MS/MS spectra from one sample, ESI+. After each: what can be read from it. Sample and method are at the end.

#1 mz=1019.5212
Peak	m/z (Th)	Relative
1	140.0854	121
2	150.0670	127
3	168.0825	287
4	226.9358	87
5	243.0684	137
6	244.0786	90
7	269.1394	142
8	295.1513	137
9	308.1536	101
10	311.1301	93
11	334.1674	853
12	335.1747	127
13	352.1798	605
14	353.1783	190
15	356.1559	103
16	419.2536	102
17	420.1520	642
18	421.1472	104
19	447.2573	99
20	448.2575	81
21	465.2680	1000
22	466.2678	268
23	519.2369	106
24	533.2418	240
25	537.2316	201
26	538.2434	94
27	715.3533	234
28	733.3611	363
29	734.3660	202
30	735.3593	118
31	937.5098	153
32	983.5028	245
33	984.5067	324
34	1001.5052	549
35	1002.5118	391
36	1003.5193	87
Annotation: Neutral losses: H2O to 1001.5052, 2 H2O to 983.5028. Eluted at 2.0 min.

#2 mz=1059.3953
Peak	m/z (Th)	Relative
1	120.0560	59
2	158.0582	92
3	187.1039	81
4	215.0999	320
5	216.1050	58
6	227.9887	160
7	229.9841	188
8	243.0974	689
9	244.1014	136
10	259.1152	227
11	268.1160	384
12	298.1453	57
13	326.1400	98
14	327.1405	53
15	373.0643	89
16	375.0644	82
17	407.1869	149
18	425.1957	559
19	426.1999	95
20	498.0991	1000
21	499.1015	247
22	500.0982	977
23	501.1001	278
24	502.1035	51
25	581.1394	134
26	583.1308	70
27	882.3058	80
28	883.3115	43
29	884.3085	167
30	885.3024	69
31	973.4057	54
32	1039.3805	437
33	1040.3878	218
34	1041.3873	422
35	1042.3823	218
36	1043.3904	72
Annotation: Neutral losses: H2O to 1041.3873, HF to 1039.3805. Eluted at 2.4 min.

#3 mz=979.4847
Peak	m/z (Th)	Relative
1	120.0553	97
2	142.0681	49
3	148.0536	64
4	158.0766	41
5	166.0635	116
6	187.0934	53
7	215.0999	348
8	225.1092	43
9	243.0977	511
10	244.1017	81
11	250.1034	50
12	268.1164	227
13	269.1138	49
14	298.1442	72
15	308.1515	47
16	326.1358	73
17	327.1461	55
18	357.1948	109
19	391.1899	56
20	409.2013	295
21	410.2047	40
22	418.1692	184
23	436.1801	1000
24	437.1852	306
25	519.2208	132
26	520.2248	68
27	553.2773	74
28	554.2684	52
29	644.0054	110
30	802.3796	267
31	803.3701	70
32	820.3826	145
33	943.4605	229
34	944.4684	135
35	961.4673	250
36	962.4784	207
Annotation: Neutral losses: H2O to 961.4673, 2 H2O to 943.4605. Eluted at 2.6 min.

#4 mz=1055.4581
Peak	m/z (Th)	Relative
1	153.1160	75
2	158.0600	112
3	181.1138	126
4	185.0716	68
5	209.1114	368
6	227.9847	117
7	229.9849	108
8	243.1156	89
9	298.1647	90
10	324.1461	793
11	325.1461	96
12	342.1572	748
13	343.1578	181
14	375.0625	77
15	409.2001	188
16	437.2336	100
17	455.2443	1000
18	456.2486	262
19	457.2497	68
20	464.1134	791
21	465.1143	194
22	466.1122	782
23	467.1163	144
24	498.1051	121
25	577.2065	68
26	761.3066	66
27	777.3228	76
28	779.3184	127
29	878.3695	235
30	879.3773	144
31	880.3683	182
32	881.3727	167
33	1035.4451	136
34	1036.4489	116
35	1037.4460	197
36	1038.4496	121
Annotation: Neutral losses: H2O to 1037.4460, HF to 1035.4451. Eluted at 2.9 min.

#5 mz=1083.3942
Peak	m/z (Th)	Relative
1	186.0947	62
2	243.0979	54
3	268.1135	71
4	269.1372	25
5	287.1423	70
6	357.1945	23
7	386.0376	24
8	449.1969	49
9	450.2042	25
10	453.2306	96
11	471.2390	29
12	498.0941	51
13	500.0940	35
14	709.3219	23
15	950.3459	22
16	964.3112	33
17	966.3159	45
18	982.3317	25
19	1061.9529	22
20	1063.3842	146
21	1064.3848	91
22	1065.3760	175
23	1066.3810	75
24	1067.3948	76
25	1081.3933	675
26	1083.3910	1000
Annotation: Neutral losses: H2O to 1065.3760, HF to 1063.3842. Eluted at 3.0 min.

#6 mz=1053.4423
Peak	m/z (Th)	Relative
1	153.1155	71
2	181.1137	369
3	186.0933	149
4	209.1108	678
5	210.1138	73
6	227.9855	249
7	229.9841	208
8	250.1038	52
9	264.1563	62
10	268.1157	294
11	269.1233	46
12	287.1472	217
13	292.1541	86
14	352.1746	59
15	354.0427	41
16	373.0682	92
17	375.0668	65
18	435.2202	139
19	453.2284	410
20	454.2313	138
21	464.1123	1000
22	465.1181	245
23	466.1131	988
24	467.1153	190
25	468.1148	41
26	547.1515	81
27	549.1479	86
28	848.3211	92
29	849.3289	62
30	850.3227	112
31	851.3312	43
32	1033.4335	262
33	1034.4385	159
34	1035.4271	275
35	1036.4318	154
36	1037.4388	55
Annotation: Neutral losses: H2O to 1035.4271, HF to 1033.4335. Eluted at 3.0 min.

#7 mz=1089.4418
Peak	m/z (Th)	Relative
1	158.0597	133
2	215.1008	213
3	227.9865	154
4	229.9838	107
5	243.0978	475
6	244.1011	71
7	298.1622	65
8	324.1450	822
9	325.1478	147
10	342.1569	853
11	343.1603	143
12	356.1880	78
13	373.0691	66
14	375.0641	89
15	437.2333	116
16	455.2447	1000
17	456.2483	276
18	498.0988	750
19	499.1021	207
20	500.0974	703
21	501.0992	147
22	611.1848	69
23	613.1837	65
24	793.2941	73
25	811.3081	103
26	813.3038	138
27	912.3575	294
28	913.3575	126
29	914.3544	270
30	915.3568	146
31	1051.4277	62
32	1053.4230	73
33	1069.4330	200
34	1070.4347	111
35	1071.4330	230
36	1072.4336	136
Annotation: Neutral losses: H2O to 1071.4330, HF to 1069.4330. Eluted at 3.0 min.

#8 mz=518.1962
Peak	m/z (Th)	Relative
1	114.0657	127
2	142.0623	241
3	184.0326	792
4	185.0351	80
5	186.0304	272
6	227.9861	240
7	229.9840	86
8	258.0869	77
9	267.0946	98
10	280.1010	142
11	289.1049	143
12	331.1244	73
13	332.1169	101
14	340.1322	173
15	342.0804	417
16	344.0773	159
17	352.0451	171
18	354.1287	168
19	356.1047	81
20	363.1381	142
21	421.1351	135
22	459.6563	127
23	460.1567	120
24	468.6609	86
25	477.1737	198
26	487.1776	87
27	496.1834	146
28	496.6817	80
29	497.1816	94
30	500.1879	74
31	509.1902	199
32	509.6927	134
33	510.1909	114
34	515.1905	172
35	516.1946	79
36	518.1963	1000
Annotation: Candidate ion formulas, none certain: C25H32N3O7S+ 0.11. Eluted at 3.1 min.

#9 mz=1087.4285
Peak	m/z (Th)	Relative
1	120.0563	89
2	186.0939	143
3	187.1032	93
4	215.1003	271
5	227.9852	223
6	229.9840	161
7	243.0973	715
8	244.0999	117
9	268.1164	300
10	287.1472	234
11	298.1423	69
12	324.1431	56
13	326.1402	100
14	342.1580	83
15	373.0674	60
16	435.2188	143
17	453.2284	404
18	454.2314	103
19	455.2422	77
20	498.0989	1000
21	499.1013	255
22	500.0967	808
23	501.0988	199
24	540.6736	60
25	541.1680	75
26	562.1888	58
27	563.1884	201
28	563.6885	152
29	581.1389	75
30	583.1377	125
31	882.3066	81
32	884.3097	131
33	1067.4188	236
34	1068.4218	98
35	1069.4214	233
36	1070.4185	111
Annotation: Neutral losses: H2O to 1069.4214, HF to 1067.4188. Eluted at 3.1 min.

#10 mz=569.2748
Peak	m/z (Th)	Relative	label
1	409.2340	12
2	410.2382	8
3	423.2064	7
4	435.2112	8	C29H27N2O2+
5	437.2351	6	C28H29N4O+
6	467.2005	5
7	469.2550	20
8	481.2256	19	C29H29N4O3+ loss of C4H8O2
9	482.2318	9
10	495.2350	6	C30H31N4O3+ loss of C3H6O2
11	496.2433	11	C32H34NO4+ loss of CH3N3O
12	509.2524	114	C31H33N4O3+ loss of C2H4O2
13	510.2536	42
14	511.2239	6	C31H31N2O5+ loss of C2H6N2
15	511.2669	9	C31H35N4O3+ loss of C2H2O2
16	523.2383	6	C31H31N4O4+ loss of C2H6O
17	538.2578	18
18	540.2356	7
19	541.2779	45	C32H37N4O4+ loss of CO
20	542.2877	19
21	551.2665	13	C33H35N4O4+ loss of H2O
22	552.2690	5
23	567.1990	6
24	569.2747	1000	C33H37N4O5+ (precursor)
Annotation: C33H37N4O5+; most likely C33H36N4O5 as [M+H]+. No structure assigned. Class: Tetrapyrroles and derivatives. Estimated probability 0.79. Eluted at 4.5 min.
Ranked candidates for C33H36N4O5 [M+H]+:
C=CC1C2=Cc3[nH]c(c(CCC(=O)O)c3C)C=c3[nH]c(c(C)c3CCC(=O)O)=Cc3[nH]c(c(=CO)c3C)=CC(=C1C)N2: 0.36
C=Cc1c2[nH]c(c1C)C=c1[nH]c(c(CCC(=O)O)c1C)=Cc1[nH]c(c(C)c1CCC(=O)O)C=c1[nH]c(c(C)c1CO)=C2: 0.09
not listed: 0.55

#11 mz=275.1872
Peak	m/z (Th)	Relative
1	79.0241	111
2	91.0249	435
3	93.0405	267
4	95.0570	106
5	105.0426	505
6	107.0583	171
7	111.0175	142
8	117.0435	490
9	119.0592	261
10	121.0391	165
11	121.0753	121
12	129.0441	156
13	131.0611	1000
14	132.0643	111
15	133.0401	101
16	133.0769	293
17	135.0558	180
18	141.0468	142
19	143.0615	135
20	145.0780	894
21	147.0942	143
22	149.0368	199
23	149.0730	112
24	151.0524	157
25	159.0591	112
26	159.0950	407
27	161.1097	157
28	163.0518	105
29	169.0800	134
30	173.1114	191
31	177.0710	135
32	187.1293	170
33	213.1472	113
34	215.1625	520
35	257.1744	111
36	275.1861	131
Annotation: Neutral losses: H2O to 257.1744. Eluted at 4.9 min.

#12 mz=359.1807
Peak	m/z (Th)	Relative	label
1	71.9187	52
2	91.0243	36
3	97.9404	29
4	104.9751	58
5	110.9481	44
6	136.9999	29
7	148.9923	44
8	166.0104	30
9	167.0148	70	C8H7O2S+
10	179.0144	32
11	183.0110	56
12	185.0254	40
13	188.8954	30
14	201.0249	74
15	202.0294	29
16	203.0384	59
17	205.0365	31
18	211.0510	38
19	223.0460	53
20	224.0515	43
21	225.0650	66	C13H9N2O2+
22	229.0381	38
23	241.0594	62
24	242.0639	35
25	245.0668	28
26	247.0811	28
27	265.0582	45
28	281.1311	32
29	287.0835	43	C15H15N2O2S+ loss of C5H12
30	339.1544	43
31	341.1687	1000	C20H25N2OS+ loss of H2O
32	342.1739	118
33	343.1718	36
34	357.1661	55
35	357.1978	34
36	359.1805	971	C20H27N2O2S+ (precursor)
Annotation: C20H27N2O2S+; most likely C20H26N2O2S as [M+H]+. No structure assigned. Estimated probability 0.71. Eluted at 5.2 min.
Ranked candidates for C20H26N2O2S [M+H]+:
CCC(=O)N(c1ccccc1)C1CCN(CC(O)c2cccs2)CC1: 0.49
not listed: 0.51

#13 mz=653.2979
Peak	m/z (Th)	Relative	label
1	200.9352	37
2	451.2092	82
3	452.2083	41	C26H30NO6+
4	466.2287	110
5	467.2378	68
6	476.2202	71
7	477.2668	66	C31H33N4O+
8	492.2115	100
9	493.2585	104
10	494.2666	66
11	495.2694	55
12	503.2419	105
13	504.2443	53
14	509.2105	38
15	521.2551	205	C32H33N4O3+
16	522.2609	82
17	523.2681	160
18	537.2487	104	C32H33N4O4+
19	538.2546	569
20	539.2585	483	C33H35N2O5+
21	540.2635	204
22	541.2718	42	C33H37N2O5+
23	548.2394	56
24	549.2485	277	C33H33N4O4+
25	550.2482	76
26	565.2413	567	C33H33N4O5+ loss of C4H8O2
27	566.2477	332
28	567.2580	198	C33H35N4O5+ loss of C4H6O2
29	568.2620	65
30	593.2371	112	C34H33N4O6+ loss of C3H8O
31	609.3060	90	C36H41N4O5+ loss of CO2
32	611.2495	578	C34H35N4O7+ loss of C3H6
33	612.2533	207
34	613.2487	37
35	635.2983	50
36	653.2968	1000	C37H41N4O7+ (precursor)
Annotation: C37H41N4O7+; most likely C37H40N4O7 as [M+H]+. No structure assigned. Estimated probability 0.83. Eluted at 7.1 min.

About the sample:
Organism: Cyanobacteria
Instrument: maXis
Preparation in this study: Extracts and SPE fractions; UltiMate 3000 UPLC, Kinetex 1.7 um C18 column (50x2.1 mm), maXis Impact HD Q-TOF with ESI, Bruker.
Method: C18 reversed phase, ESI, maXis Q-TOF
Study: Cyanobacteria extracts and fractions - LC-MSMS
Keywords: Cyanobacteria
Repository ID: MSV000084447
